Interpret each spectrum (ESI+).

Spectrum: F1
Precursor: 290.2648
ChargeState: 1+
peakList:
  55.052: 450
  56.050: 378  # C3H6N+
  71.085: 444  # C5H11+
  74.058: 375
  95.049: 369  # C6H7O+ loss of C10H29NO2
  99.079: 409  # C6H11O+ loss of C10H25NO2
  163.112: 436
  223.129: 249
  242.245: 999  # C15H32NO+ loss of CH4O2
  290.268: 657  # C16H36NO3+ (precursor)
Interpretation: Ion formula C16H36NO3+; adduct and structure open. This scan alone may not settle the call. Estimated probability 0.90. Observed at 2.0 min.

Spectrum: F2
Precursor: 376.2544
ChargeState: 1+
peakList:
  57.068: 999  # C4H9+
  67.058: 113
  95.047: 106
  191.113: 317
  192.114: 130
  218.124: 163
  251.154: 220
  275.182: 247
  292.198: 112  # C16H26N3O2+ loss of C5H8O
  359.303: 159
Interpretation: [M+H]+ of C21H33N3O3; best candidate, uncertain: CC(C)(C)C(=O)Nc1cc(NC(=O)C(C)(C)C)cc(NC(=O)C(C)(C)C)c1. This scan alone may not settle the call. Estimated probability 0.60. Observed at 2.1 min.
Structure candidates for C21H33N3O3 [M+H]+, most likely first: CC(C)(C)C(=O)Nc1cc(NC(=O)C(C)(C)C)cc(NC(=O)C(C)(C)C)c1 (0.60); not listed (0.40)

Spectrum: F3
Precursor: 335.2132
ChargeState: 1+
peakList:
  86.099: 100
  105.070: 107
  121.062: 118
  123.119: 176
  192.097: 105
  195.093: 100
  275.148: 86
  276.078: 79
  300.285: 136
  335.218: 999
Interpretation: Low-mass fragments fit 105.070 C8H9+. No formula scored well. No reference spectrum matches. Observed at 2.2 min.

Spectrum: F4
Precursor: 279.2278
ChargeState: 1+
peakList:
  67.053: 999  # C5H7+
  71.047: 215
  71.084: 390  # C5H11+
  77.037: 297  # C6H5+
  79.053: 387  # C6H7+
  81.069: 461  # C6H9+ loss of C12H22O2
  93.072: 255
  95.085: 708  # C7H11+ loss of C11H20O2
  107.086: 433  # C8H11+ loss of C10H20O2
  149.135: 247
Interpretation: Best ion formula, uncertain: C18H31O2+. This scan alone may not settle the call. Estimated probability 0.76. Observed at 2.1 min.

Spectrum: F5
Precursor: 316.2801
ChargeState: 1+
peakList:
  70.068: 82
  71.085: 108  # C5H11+
  87.044: 999  # C4H7O2+
  88.045: 106
  88.078: 84
  219.178: 97
  230.251: 90
  256.264: 533  # C16H34NO+ loss of C2H4O2
  257.263: 178
  316.285: 804  # C18H38NO3+ (precursor)
Interpretation: Ion formula C18H38NO3+; adduct and structure open. This scan alone may not settle the call. Estimated probability 0.95. Observed at 2.1 min.

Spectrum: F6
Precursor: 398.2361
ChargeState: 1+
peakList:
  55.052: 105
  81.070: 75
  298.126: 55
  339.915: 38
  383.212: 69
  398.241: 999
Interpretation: Ion formula C21H33N3NaO3+; adduct and structure open. This ion alone may not settle the call. Observed at 2.1 min.

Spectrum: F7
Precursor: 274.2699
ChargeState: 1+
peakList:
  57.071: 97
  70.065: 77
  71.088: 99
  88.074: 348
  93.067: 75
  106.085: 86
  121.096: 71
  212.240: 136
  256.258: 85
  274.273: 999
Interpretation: Ion formula C16H36NO2+; adduct and structure open. This scan alone may not settle the call. Observed at 2.0 min.

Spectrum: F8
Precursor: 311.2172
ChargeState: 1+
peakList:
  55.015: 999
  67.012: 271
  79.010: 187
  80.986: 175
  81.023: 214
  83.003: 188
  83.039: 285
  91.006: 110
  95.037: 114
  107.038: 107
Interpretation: Best ion formula, uncertain: C18H31O4+. This scan alone may not settle the call. Much of the strong signal is not assigned to this ion. Observed at 2.0 min.

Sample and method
Sample origin: Antarctic bacteria
Instrument: Agilent QTOF
Preparation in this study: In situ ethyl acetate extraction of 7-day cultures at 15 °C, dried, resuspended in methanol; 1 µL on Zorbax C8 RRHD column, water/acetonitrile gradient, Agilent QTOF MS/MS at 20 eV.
Sample metadata: treatment: sodium nitroprusside (SNP); medium: ISP2
Title: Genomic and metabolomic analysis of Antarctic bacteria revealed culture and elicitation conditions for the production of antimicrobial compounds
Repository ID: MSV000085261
